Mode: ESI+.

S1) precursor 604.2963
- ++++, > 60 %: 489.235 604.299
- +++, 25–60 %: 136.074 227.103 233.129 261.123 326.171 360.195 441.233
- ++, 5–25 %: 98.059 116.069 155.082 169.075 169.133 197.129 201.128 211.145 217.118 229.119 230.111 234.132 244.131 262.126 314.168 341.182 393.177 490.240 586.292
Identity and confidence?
[M+H]+ of C29H41N5O9; probably beta-casochemotide-1, CC(C)C(NC(=O)C1CCCN1C(=O)C(N)Cc1ccc(O)cc1)C(=O)NC(CCC(=O)O)C(=O)N1CCCC1C(=O)O or a near isomer. (p = 0.71). Observed at 4.1 min.
Candidates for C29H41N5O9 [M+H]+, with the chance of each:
beta-casochemotide-1, CC(C)C(NC(=O)C1CCCN1C(=O)C(N)Cc1ccc(O)cc1)C(=O)NC(CCC(=O)O)C(=O)N1CCCC1C(=O)O (71%)
something else (29%)

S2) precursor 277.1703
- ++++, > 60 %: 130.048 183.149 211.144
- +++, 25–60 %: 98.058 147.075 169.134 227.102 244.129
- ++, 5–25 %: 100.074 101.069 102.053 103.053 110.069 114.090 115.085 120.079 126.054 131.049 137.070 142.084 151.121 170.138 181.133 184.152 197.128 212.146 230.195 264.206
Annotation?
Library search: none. Formula: undetermined. By mass alone: 169.134 C9H17N2O+, 115.085 C5H11N2O+, 102.053 C4H8NO2+, 101.069 C4H9N2O+. Observed at 4.1 min.

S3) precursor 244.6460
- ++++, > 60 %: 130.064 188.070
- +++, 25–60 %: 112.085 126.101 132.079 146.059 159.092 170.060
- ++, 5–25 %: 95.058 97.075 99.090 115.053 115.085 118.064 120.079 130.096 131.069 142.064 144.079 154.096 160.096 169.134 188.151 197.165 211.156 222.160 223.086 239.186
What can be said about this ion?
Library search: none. Formula: undetermined. Observed at 4.2 min.

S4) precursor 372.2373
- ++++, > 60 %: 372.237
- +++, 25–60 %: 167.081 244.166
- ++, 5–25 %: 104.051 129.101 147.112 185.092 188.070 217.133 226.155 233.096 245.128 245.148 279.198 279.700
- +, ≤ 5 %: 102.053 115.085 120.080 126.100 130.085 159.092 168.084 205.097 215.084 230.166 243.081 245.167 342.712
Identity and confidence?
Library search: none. Formula: undetermined. By mass alone: 120.080 C8H10N+, 115.085 C5H11N2O+, 102.053 C4H8NO2+. Observed at 4.3 min.

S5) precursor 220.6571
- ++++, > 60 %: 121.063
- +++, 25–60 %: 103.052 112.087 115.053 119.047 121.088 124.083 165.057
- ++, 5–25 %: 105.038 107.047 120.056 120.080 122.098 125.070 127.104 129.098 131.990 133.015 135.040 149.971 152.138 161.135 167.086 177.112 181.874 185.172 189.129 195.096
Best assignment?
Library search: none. Formula: undetermined. Observed at 4.3 min.

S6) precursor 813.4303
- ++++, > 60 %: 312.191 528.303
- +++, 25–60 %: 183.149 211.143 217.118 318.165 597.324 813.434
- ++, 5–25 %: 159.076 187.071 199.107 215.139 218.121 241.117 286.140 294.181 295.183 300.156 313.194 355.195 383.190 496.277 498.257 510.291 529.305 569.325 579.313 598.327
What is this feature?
Ion C36H61N8O13+, likely [M+H]+ of C36H60N8O13; structure open. (p = 0.81). Observed at 4.3 min.

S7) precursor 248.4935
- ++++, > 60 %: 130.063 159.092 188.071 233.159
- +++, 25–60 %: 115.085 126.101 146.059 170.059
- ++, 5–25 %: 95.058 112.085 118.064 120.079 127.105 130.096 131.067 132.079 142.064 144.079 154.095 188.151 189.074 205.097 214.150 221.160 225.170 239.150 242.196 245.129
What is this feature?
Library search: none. Formula: undetermined. Observed at 4.3 min.

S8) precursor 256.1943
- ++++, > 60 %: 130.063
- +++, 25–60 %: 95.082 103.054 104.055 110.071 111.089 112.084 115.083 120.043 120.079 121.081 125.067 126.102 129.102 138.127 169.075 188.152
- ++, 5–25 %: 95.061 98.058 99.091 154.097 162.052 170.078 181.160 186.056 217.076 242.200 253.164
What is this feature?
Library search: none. Formula: undetermined. Mass differences fit C2H5NO2 to 181.160. Observed at 4.3 min.

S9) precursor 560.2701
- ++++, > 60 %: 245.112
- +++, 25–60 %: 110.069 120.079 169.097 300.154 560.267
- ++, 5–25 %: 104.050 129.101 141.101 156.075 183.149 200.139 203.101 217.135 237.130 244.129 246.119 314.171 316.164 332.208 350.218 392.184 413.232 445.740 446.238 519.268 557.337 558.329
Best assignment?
[M+H]+ of C27H37N5O8; a weak lead is CC(N)C(=O)N1CCCC1C(=O)NC(Cc1ccccc1)C(=O)N1CCCC1C(=O)NC(CCC(=O)O)C(=O)O or something close to it. A better scan would help confirm this. (p = 0.63). Observed at 4.3 min.
Candidates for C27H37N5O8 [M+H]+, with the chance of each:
CC(N)C(=O)N1CCCC1C(=O)NC(Cc1ccccc1)C(=O)N1CCCC1C(=O)NC(CCC(=O)O)C(=O)O (63%)
something else (37%)

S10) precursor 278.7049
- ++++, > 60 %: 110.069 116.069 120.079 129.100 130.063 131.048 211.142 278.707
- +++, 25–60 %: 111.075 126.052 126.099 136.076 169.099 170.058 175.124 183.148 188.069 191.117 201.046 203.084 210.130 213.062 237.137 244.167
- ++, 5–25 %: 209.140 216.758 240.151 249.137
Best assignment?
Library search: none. Formula: undetermined. Observed at 4.3 min.

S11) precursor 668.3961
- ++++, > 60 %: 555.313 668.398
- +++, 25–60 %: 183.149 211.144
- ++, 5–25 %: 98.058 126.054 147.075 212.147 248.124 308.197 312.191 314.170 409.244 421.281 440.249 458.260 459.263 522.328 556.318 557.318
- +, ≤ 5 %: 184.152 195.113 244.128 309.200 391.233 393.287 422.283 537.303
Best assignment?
[M+H]+ of C31H53N7O9; a weak lead is CCC(C)C(N)C(=O)N1CCCC1C(=O)N1CCCC1C(=O)NC(CC(C)C)C(=O)NC(C(=O)NC(CCC(N)=O)C(=O)O)C(C)O or something close to it. (p = 0.52). Observed at 4.4 min.
Candidates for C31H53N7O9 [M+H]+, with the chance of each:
CCC(C)C(N)C(=O)N1CCCC1C(=O)N1CCCC1C(=O)NC(CC(C)C)C(=O)NC(C(=O)NC(CCC(N)=O)C(=O)O)C(C)O (37%)
CCC(C)C(N)C(=O)N1CCCC1C(=O)N1CCCC1C(=O)NC(C(=O)NC(C(=O)NC(CCC(N)=O)C(=O)O)C(C)O)C(C)CC (in silico) (3%)
something else (60%)

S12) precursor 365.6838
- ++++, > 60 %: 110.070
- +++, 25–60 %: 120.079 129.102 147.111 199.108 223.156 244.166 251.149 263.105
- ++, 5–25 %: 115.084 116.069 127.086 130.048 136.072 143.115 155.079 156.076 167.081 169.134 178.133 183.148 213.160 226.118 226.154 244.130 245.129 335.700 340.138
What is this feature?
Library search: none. Formula: undetermined. By mass alone: 129.102 C6H13N2O+, 116.069 C5H10NO2+, 115.084 C5H11N2O+. Observed at 4.4 min.

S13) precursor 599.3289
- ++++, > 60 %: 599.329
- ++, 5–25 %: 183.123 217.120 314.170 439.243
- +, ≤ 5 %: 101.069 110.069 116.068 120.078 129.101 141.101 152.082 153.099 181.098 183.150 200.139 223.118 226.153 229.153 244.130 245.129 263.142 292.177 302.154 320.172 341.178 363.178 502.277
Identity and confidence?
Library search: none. Formula: undetermined. By mass alone: 116.068 C5H10NO2+, 101.069 C4H9N2O+. Observed at 4.4 min.

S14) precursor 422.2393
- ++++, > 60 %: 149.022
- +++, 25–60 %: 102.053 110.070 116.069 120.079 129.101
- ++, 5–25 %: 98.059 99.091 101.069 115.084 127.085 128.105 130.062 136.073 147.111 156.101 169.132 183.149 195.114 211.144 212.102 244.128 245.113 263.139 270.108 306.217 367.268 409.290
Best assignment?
Best ion formula, uncertain: C20H32N5O5+. The call may need more than this one scan. (p = 0.52). Observed at 4.7 min.

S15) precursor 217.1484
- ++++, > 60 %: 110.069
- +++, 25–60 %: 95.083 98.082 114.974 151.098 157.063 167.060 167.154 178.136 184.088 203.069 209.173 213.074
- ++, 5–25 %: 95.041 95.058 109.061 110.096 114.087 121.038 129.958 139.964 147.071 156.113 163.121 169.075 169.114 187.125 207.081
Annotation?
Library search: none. Formula: undetermined. By mass alone: 167.154 C10H19N2+, 110.096 C7H12N+. Observed at 4.8 min.

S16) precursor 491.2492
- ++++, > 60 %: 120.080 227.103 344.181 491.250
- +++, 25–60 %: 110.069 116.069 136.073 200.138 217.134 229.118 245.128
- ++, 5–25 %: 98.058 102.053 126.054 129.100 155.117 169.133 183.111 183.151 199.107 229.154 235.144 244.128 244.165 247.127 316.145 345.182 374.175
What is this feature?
Ion C24H35N4O7+, likely [M+H]+ of C24H34N4O7; structure open. A better scan would help confirm this. (p = 0.77). Observed at 4.8 min.
Candidates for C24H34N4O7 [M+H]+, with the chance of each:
CC(C)C(NC(=O)C(CCC(=O)O)NC(=O)C1CCCN1C(=O)C(N)Cc1ccccc1)C(=O)O (in silico) (16%)
something else (84%)

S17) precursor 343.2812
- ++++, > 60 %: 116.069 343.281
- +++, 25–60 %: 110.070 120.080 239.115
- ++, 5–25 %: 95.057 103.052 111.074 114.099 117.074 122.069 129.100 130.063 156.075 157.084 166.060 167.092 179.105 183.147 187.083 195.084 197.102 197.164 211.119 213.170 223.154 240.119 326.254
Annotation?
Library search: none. Formula: undetermined. Mass differences fit NH3 to 326.254. By mass alone: 116.069 C5H10NO2+. Observed at 4.9 min.

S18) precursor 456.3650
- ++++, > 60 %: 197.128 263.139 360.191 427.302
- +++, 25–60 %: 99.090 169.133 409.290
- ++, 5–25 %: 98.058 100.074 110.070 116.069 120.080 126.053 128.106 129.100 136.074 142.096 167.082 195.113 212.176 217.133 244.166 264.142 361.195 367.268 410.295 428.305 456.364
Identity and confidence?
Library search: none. Formula: undetermined. By mass alone: 116.069 C5H10NO2+, 99.090 C5H11N2+. Observed at 4.9 min.

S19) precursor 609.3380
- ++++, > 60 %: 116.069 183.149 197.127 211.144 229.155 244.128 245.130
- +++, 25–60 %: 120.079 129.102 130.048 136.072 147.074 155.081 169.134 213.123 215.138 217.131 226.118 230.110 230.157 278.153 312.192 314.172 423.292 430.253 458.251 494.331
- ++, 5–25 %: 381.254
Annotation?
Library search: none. Formula: undetermined. By mass alone: 116.069 C5H10NO2+. Observed at 5.0 min.

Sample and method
Species: Photorhabdus
Mass spectrometer: impact
Study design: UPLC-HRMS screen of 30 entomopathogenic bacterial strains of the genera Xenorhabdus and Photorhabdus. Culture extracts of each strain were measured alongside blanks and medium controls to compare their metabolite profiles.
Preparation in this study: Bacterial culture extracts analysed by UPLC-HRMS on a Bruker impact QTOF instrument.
Dataset: Xenorhabdus Photorhabdus GoetheUni
